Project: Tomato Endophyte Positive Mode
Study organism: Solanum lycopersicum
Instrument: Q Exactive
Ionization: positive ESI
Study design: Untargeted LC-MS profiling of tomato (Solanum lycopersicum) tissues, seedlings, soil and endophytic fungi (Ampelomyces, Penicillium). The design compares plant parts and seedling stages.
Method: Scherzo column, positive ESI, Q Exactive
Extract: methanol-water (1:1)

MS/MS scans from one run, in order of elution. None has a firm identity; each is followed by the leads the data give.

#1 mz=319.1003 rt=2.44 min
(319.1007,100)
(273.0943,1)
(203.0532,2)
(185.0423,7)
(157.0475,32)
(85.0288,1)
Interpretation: Ion C11H20NaO9+, likely [M+Na]+ of C11H20O9; structure open.
Chance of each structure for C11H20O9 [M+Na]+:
  19% OCC1CC(O)C(OC2OC(CO)C(O)C(O)C2O)O1
  81% something else
Peak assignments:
  m/z 157.0475 C5H10NaO4+
  m/z 185.0423 C6H10NaO5+
  m/z 203.0532 C6H12NaO6+
  m/z 319.1007 C11H20NaO9+ (precursor)

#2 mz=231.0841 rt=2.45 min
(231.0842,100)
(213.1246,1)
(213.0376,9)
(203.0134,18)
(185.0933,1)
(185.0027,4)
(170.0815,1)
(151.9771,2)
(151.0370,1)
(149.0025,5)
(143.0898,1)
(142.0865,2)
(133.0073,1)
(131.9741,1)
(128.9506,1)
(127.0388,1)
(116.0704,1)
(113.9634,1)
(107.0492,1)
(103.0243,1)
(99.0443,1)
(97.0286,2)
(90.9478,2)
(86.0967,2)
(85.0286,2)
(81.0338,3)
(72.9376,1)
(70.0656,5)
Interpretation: Small ions: 107.0492 C7H7O+, 81.0338 C5H5O+, 70.0656 C4H8N+. Formula: undetermined. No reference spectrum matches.

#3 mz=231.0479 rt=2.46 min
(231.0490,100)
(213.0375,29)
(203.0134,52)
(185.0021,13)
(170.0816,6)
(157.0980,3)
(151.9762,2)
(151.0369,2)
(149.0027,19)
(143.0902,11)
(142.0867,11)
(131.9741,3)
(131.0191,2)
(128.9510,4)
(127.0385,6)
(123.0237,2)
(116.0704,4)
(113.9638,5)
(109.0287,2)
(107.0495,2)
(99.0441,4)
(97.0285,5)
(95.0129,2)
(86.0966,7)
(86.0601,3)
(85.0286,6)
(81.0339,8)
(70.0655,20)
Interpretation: Precursor loses H2O to 213.0375. Small ions: 99.0441 C5H7O2+, 85.0286 C4H5O2+, 81.0339 C5H5O+. Formula: undetermined. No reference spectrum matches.

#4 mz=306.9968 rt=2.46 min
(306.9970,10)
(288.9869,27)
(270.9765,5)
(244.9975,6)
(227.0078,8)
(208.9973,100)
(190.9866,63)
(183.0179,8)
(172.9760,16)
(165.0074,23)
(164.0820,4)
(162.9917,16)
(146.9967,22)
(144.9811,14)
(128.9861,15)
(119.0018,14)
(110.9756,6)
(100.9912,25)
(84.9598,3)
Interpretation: Probably not a sample metabolite as such: calcium adduct ion, CaC8H11O10+.

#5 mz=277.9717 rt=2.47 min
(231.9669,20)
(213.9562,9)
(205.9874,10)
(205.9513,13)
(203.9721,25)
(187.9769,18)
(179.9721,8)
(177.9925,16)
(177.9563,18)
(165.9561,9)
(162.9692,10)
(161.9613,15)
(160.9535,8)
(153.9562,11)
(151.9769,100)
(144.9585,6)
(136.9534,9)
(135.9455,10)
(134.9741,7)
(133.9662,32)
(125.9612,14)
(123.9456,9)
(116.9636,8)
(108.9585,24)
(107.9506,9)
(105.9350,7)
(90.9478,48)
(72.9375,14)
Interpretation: Likely inorganic or metal-containing ion.

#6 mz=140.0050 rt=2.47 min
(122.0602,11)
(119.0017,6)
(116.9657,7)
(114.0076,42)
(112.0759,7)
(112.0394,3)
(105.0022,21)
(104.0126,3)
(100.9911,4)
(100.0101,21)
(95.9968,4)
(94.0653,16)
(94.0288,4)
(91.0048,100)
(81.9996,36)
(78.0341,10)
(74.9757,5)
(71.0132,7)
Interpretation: Small ions: 78.0341 C5H4N+. Formula: undetermined. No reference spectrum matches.

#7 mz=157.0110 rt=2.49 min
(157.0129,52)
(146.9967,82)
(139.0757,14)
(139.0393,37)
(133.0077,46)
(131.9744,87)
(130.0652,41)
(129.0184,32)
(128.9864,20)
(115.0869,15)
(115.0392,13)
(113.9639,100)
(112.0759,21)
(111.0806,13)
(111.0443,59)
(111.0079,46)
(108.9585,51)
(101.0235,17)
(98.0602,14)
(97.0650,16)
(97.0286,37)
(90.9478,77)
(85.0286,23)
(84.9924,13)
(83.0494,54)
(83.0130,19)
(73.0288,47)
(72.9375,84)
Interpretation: Ion formula probably C4H6NaO5+. This scan alone may not settle the call. Much of the strong signal is not assigned to this ion.

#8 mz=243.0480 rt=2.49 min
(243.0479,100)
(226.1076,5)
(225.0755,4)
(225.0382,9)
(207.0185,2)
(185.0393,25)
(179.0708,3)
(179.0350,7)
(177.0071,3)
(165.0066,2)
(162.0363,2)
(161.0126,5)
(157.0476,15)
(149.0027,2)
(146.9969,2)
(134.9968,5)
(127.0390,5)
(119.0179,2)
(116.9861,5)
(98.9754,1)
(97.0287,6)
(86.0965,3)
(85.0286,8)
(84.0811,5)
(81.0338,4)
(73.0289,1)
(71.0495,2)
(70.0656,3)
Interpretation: Precursor loses H2O to 225.0382, C3H2O3 to 157.0476. Small ions: 127.0390 C6H7O3+, 97.0287 C5H5O2+, 85.0286 C4H5O2+, 81.0338 C5H5O+, 73.0289 C3H5O2+, 71.0495 C4H7O+. Formula: undetermined. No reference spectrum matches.

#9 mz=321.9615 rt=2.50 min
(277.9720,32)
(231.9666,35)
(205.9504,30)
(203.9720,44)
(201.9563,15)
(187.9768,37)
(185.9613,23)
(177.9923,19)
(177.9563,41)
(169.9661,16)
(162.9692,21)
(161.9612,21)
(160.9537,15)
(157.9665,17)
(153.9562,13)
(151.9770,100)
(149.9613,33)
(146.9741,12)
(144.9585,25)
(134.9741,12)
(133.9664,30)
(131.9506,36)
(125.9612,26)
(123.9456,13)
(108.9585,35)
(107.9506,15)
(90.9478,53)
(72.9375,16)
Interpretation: Likely inorganic or metal-containing ion.

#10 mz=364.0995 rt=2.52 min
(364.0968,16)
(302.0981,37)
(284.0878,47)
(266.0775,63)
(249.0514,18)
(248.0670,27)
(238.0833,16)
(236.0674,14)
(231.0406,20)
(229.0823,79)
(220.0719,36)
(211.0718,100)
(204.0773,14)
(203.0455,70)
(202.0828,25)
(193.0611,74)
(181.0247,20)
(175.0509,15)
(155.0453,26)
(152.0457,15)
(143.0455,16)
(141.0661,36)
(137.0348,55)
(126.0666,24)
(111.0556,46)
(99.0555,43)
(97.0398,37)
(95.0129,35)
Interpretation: Small ions: 155.0453 C6H7N2O3+, 152.0457 C6H6N3O2+, 143.0455 C5H7N2O3+, 141.0661 C6H9N2O2+, 126.0666 C5H8N3O+, 111.0556 C5H7N2O+, 99.0555 C4H7N2O+, 97.0398 C4H5N2O+, 95.0129 C5H3O2+. Candidate ion formulas, none certain: C12H18N3O10+, score 0.41; C13H22N3O5S2+, score 0.22. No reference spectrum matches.

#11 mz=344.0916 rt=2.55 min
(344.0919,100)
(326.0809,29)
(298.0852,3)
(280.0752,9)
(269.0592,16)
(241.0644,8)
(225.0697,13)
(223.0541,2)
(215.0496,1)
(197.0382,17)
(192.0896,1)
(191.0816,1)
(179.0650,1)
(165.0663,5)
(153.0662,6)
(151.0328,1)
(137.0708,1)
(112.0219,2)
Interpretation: Ion C13H18N3O6S+, likely [M+H]+ of C13H17N3O6S; structure open.
Peak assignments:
  m/z 112.0219 C5H6NS+
  m/z 151.0328 C7H7N2S+
  m/z 153.0662 C7H9N2O2+
  m/z 165.0663 C8H9N2O2+
  m/z 191.0816 C10H11N2O2+
  m/z 197.0382 C8H9N2O2S+
  m/z 223.0541 C10H11N2O2S+
  m/z 225.0697 C10H13N2O2S+
  m/z 241.0644 C10H13N2O3S+
  m/z 269.0592 C11H13N2O4S+
  m/z 280.0752 C12H14N3O3S+
  m/z 298.0852 C12H16N3O4S+
  m/z 326.0809 C13H16N3O5S+
  m/z 344.0919 C13H18N3O6S+ (precursor)

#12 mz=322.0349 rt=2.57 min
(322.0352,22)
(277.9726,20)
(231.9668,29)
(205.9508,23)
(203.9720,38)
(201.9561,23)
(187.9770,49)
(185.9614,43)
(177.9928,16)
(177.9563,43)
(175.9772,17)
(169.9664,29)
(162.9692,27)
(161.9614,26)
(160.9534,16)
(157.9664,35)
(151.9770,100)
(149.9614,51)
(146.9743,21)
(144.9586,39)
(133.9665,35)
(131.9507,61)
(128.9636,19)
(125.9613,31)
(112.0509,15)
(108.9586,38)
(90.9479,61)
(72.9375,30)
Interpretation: Likely inorganic or metal-containing ion.

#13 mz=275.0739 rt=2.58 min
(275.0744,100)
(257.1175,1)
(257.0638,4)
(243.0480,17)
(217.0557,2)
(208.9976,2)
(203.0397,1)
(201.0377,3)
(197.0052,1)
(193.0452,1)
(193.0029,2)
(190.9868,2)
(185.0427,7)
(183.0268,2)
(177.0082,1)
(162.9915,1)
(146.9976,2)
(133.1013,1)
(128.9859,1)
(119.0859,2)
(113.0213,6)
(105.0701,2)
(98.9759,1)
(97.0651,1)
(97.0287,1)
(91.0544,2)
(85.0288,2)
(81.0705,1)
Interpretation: Ion formula probably C9H16NaO8+.
Peak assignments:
  m/z 81.0705 C6H9+
  m/z 85.0288 C4H5O2+
  m/z 91.0544 C7H7+
  m/z 97.0287 C5H5O2+
  m/z 97.0651 C6H9O+
  m/z 105.0701 C8H9+
  m/z 113.0213 C3H6NaO3+
  m/z 183.0268 C6H8NaO5+
  m/z 185.0427 C6H10NaO5+
  m/z 201.0377 C6H10NaO6+
  m/z 243.0480 C8H12NaO7+
  m/z 257.0638 C9H14NaO7+
  m/z 275.0744 C9H16NaO8+ (precursor)

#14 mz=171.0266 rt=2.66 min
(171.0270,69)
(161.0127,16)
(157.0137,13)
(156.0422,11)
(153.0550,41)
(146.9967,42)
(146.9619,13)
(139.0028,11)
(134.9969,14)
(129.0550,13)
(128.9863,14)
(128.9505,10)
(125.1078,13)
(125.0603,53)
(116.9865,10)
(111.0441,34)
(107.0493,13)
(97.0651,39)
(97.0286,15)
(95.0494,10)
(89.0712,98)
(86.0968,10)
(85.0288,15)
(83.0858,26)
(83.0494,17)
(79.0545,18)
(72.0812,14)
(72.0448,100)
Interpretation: Small ions: 85.0288 C4H5O2+. Formula: undetermined. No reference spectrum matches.

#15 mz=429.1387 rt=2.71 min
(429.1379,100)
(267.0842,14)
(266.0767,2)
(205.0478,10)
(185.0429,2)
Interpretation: Tentatively COc1cc(C(O)C(O)CO)cc(OC)c1OC1OC(CO)C(O)C(O)C1O or a related isomer (C17H26O11, [M+Na]+). Class: Organooxygen compounds.
Chance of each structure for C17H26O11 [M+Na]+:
  69% COc1cc(C(O)C(O)CO)cc(OC)c1OC1OC(CO)C(O)C(O)C1O
  31% something else
Peak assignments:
  m/z 185.0429 C6H10NaO5+
  m/z 205.0478 C9H10NaO4+
  m/z 266.0767 C11H15NaO6+•
  m/z 267.0842 C11H16NaO6+
  m/z 429.1379 C17H26NaO11+ (precursor)
